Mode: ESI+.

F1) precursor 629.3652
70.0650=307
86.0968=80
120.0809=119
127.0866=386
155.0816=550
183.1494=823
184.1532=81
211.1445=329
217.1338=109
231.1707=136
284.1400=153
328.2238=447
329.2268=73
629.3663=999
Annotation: Fragments: 211.1445 C11H19N2O2+, 155.0816 C7H11N2O2+, 127.0866 C6H11N2O+. Tentatively CCC(C)C(NC(=O)C1CCCN1C(=O)C(Cc1ccccc1)NC(=O)C1CCCN1C(=O)CN)C(=O)NC(C(=O)O)C(C)C or a related isomer (C32H48N6O7, [M+H]+). Eluted at 6.1 min.
Ranked candidates for C32H48N6O7 [M+H]+: CCC(C)C(NC(=O)C1CCCN1C(=O)C(Cc1ccccc1)NC(=O)C1CCCN1C(=O)CN)C(=O)NC(C(=O)O)C(C)C: 42% | CC(C)CC(NC(=O)C1CCCN1C(=O)C(Cc1ccccc1)NC(=O)C1CCCN1C(=O)CN)C(=O)NC(C(=O)O)C(C)C (in silico): 7% | not listed: 51%

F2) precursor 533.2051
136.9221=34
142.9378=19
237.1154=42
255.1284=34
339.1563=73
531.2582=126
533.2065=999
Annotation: Tentative composition C29H35NaO6P+. This ion alone may not settle the call. Eluted at 11.6 min.

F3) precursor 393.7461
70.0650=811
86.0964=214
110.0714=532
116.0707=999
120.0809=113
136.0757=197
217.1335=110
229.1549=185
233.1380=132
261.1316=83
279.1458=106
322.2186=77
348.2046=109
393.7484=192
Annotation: Low-mass fragments fit 116.0707 C5H10NO2+, 86.0964 C5H12N+, 70.0650 C4H8N+. Commonly read as 86.0964 (leucine or isoleucine immonium), 70.0650 (proline immonium), though other structures fit. Eluted at 6.0 min.

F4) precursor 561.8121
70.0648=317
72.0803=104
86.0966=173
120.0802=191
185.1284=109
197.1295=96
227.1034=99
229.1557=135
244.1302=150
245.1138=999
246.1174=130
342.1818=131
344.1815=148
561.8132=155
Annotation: Low-mass fragments fit 86.0966 C5H12N+, 72.0803 C4H10N+, 70.0648 C4H8N+. Commonly read as 86.0966 (leucine or isoleucine immonium), 70.0648 (proline immonium), though other structures fit. Eluted at 6.6 min.

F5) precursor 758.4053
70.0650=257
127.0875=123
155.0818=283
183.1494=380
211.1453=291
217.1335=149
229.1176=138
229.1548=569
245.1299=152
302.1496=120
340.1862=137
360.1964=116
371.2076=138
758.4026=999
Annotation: Fragment formulas: 229.1548 C11H21N2O3+, 155.0818 C7H11N2O2+. C37H56N7O10+; most likely C37H55N7O10 as [M+H]+. No structure assigned. Eluted at 6.4 min.

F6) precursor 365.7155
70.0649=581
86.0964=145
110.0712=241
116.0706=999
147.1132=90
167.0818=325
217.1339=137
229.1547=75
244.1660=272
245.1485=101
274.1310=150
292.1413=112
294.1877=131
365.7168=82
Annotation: Low-mass fragments fit 116.0706 C5H10NO2+, 86.0964 C5H12N+, 70.0649 C4H8N+. Commonly read as 70.0649 (proline immonium), though other structures fit. Eluted at 5.0 min.

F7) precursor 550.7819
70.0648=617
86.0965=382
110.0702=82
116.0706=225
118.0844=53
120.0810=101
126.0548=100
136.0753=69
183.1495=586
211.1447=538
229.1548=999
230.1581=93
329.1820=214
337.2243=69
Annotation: Low-mass fragments fit 116.0706 C5H10NO2+, 86.0965 C5H12N+, 70.0648 C4H8N+. Commonly read as 86.0965 (leucine or isoleucine immonium), 70.0648 (proline immonium), though other structures fit. Eluted at 6.5 min.

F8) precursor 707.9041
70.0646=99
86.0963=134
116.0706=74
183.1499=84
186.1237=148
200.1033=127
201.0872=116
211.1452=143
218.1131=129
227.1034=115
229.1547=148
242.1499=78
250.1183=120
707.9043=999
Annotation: Low-mass fragments fit 116.0706 C5H10NO2+, 86.0963 C5H12N+, 70.0646 C4H8N+. Commonly read as 86.0963 (leucine or isoleucine immonium), 70.0646 (proline immonium), though other structures fit. Eluted at 6.7 min.

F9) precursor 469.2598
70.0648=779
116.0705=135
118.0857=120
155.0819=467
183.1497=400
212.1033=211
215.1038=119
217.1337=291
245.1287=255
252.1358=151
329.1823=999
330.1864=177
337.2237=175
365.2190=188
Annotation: Low-mass fragments fit 118.0857 C5H12NO2+, 116.0705 C5H10NO2+, 70.0648 C4H8N+. Commonly read as 70.0648 (proline immonium), though other structures fit. Eluted at 6.1 min.

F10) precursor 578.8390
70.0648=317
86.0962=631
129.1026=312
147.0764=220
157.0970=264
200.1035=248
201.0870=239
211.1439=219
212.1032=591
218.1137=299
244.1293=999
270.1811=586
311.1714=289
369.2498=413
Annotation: Low-mass fragments fit 129.1026 C6H13N2O+, 86.0962 C5H12N+, 70.0648 C4H8N+. Commonly read as 86.0962 (leucine or isoleucine immonium), 70.0648 (proline immonium), though other structures fit. Eluted at 7.3 min.

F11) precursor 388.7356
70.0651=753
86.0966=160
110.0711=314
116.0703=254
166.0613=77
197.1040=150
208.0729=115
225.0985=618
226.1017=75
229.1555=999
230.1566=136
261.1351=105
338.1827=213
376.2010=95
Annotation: Low-mass fragments fit 116.0703 C5H10NO2+, 86.0966 C5H12N+, 70.0651 C4H8N+. Commonly read as 86.0966 (leucine or isoleucine immonium), 70.0651 (proline immonium), though other structures fit. Eluted at 5.7 min.

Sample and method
Organism: Burkholderia
MS platform: impact
Run details: extract: solid-phase extraction; time: 48 h; medium: LB; strain: Burkholderia cenocepacia K56-2
Dataset: Burkholderia trimethoprim LB
